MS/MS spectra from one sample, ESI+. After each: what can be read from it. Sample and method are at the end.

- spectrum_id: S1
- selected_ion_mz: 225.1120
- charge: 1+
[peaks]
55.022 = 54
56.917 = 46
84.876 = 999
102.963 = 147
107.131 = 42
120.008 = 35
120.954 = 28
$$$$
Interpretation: Ion formula C12H17O4+; adduct and structure open. A better scan would help confirm this. Some main peaks are unassigned, so the spectrum may be mixed. tR 4.7 min.

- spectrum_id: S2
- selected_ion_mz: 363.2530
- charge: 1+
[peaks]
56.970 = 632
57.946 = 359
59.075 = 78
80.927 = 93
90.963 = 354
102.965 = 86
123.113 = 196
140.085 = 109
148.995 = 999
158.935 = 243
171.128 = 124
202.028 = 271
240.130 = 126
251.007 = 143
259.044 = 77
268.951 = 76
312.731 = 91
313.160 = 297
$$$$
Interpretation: Best ion formula, uncertain: C22H35O4+. Some main peaks are unassigned, so the spectrum may be mixed. tR 4.7 min.

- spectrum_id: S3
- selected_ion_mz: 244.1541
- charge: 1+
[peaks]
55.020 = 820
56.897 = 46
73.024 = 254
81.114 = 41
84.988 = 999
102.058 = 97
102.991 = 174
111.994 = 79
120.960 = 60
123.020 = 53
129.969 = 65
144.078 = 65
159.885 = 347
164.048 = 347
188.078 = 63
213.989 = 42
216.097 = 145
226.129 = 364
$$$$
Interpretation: Ion formula C12H22NO4+; adduct and structure open. A better scan would help confirm this. Some main peaks are unassigned, so the spectrum may be mixed. tR 4.7 min.

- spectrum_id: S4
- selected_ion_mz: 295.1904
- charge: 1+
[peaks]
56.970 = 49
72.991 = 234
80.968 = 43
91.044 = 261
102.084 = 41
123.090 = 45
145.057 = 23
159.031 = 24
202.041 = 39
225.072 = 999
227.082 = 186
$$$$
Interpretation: Reads as siloxane background ion. A better scan would help confirm this. (p = 0.93). tR 4.7 min.

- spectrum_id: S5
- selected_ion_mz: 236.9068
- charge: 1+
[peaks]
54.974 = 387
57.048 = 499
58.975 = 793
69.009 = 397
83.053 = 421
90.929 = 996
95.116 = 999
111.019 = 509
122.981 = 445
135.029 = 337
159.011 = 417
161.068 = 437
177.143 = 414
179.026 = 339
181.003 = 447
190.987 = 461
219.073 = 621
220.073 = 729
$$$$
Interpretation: No confident formula. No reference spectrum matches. tR 4.7 min.

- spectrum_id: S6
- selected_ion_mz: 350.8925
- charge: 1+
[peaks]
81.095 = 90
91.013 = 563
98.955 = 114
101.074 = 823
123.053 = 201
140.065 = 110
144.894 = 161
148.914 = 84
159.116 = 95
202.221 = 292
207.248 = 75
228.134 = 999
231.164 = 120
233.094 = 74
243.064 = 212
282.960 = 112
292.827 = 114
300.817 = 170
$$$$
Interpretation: No confident formula. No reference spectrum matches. tR 4.7 min.

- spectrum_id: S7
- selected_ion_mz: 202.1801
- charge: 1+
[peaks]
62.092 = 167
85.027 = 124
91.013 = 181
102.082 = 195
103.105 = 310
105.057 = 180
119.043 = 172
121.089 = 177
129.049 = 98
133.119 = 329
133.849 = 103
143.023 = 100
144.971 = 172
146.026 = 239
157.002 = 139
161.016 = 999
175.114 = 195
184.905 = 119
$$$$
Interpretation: Best ion formula, uncertain: C11H24NO2+. Some main peaks are unassigned, so the spectrum may be mixed. tR 4.7 min.

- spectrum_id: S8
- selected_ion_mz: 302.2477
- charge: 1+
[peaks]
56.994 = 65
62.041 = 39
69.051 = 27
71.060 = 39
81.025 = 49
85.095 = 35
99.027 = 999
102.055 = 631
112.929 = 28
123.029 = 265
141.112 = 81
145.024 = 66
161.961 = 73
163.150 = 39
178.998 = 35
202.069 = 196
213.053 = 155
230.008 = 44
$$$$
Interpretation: Best ion formula, uncertain: C20H32NO+. Some main peaks are unassigned, so the spectrum may be mixed. tR 4.7 min.

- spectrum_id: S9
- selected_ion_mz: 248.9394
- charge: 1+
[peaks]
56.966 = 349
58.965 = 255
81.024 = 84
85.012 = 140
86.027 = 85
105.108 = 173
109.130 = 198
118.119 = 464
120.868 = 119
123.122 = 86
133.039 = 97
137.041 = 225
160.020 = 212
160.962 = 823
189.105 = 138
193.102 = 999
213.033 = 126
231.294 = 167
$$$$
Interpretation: No confident formula. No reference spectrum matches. tR 4.7 min.

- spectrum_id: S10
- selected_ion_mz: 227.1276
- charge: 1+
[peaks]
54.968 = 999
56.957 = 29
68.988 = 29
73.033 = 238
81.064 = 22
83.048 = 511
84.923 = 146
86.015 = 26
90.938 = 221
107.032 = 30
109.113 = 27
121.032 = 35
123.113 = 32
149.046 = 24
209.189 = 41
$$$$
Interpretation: Ion formula C12H19O4+; adduct and structure open. A better scan would help confirm this. Some main peaks are unassigned, so the spectrum may be mixed. tR 4.7 min.

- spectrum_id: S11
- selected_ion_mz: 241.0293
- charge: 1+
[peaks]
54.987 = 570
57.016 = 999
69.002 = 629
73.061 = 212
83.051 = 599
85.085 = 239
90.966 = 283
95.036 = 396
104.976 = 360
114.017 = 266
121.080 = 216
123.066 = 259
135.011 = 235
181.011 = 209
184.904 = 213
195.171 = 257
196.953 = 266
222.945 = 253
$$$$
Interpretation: No confident formula. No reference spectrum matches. tR 4.7 min.

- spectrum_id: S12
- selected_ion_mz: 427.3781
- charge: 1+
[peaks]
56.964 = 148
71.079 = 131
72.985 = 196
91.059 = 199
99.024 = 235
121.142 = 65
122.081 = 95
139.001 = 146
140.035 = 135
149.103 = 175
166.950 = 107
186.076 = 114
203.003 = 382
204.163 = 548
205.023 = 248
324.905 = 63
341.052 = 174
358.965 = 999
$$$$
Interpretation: Ion formula C26H51O4+; adduct and structure open. A better scan would help confirm this. Some main peaks are unassigned, so the spectrum may be mixed. tR 4.7 min.

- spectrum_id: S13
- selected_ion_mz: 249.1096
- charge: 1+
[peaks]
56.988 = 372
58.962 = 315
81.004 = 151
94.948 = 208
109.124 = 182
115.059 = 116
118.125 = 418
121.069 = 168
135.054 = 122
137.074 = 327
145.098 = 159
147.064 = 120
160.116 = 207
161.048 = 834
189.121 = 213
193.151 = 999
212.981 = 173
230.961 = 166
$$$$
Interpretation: Best ion formula, uncertain: C12H18NaO4+. This ion alone may not settle the call. Some main peaks are unassigned, so the spectrum may be mixed. tR 4.7 min.

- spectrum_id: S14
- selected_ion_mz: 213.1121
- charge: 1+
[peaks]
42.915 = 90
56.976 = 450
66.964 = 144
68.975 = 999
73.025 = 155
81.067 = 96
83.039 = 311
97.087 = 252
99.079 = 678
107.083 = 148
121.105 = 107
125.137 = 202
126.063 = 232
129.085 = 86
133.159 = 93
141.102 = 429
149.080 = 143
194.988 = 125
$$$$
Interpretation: Best ion formula, uncertain: C11H17O4+. Some main peaks are unassigned, so the spectrum may be mixed. tR 4.7 min.

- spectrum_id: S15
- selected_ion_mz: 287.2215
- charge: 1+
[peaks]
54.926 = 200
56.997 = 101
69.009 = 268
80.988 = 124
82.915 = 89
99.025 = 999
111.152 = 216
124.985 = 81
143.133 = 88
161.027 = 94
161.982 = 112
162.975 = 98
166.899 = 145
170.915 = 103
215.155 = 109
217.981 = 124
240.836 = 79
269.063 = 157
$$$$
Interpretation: Best ion formula, uncertain: C16H31O4+. Some main peaks are unassigned, so the spectrum may be mixed. tR 4.7 min.

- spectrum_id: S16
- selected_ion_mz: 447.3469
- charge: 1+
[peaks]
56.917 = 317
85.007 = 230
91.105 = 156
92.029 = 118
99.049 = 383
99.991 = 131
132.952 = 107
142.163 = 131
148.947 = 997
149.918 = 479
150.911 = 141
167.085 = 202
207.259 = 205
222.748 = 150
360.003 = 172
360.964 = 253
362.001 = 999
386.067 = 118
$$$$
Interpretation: Best ion formula, uncertain: C28H47O4+. Some main peaks are unassigned, so the spectrum may be mixed. tR 4.7 min.

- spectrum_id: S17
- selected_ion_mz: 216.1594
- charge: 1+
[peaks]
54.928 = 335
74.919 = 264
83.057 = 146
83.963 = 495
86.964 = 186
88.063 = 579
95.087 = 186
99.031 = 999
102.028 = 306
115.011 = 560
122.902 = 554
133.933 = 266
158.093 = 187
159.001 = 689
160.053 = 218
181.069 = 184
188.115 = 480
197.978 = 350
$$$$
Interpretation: Best ion formula, uncertain: C11H22NO3+. Some main peaks are unassigned, so the spectrum may be mixed. tR 4.7 min.

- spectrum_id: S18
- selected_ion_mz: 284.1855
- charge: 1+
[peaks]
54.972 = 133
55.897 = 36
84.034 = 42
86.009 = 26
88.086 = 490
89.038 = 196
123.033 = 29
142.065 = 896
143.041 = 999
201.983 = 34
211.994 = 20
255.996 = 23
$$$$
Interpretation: No confident formula. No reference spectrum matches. tR 4.7 min.

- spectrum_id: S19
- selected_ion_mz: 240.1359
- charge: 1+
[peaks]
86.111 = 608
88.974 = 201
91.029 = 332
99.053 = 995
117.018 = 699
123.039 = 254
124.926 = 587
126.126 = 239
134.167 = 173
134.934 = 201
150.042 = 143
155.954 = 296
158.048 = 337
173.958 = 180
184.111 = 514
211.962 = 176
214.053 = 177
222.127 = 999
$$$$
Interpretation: Best ion formula, uncertain: C11H23KNO2+. This ion alone may not settle the call. tR 4.7 min.

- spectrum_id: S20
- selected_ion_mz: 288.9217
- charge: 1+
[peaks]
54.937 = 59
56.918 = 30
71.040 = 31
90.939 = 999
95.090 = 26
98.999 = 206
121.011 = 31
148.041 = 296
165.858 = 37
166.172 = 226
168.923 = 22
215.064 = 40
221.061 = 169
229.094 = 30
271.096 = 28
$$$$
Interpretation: Reads as inorganic or metal-containing ion. A better scan would help confirm this. (p = 0.78). tR 4.7 min.

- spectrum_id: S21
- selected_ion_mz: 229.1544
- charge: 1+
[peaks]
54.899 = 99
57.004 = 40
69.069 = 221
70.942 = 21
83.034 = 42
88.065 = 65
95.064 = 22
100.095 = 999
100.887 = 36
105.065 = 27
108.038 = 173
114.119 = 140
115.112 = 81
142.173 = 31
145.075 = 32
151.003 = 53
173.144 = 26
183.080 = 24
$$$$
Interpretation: Best ion formula, uncertain: C11H21N2O3+. A better scan would help confirm this. Some main peaks are unassigned, so the spectrum may be mixed. tR 4.7 min.

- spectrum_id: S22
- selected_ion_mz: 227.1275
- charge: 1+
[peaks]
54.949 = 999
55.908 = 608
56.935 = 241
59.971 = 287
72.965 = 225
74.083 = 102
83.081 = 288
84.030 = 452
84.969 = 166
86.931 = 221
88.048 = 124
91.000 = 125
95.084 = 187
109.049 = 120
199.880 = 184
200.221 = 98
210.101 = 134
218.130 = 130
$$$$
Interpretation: Ion formula C12H19O4+; adduct and structure open. A better scan would help confirm this. Some main peaks are unassigned, so the spectrum may be mixed. tR 4.7 min.

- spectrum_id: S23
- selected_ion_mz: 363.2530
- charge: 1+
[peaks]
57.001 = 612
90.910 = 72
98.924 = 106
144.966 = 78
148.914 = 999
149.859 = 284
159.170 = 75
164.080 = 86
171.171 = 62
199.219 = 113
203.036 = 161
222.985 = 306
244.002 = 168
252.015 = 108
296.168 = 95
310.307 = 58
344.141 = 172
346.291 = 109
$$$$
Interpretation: Best ion formula, uncertain: C22H35O4+. Some main peaks are unassigned, so the spectrum may be mixed. tR 4.7 min.

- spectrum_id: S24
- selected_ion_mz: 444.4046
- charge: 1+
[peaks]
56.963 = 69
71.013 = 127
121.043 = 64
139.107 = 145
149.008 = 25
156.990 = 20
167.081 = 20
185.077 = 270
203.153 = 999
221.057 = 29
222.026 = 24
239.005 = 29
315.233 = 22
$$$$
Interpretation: Ion formula C26H54NO4+; adduct and structure open. A better scan would help confirm this. tR 4.7 min.

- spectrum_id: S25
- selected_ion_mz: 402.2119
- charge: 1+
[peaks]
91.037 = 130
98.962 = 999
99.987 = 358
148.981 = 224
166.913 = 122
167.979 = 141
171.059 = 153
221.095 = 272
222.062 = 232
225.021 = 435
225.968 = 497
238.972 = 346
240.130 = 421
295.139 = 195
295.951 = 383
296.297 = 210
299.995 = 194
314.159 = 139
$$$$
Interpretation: Reads as siloxane background ion. A better scan would help confirm this. (p = 0.93). tR 4.7 min.

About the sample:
Organism or sample type: Homo sapiens
Acquired on: Orbitrap Eclipse
Method: MS/MS in quadrupole linear ion trap
Material: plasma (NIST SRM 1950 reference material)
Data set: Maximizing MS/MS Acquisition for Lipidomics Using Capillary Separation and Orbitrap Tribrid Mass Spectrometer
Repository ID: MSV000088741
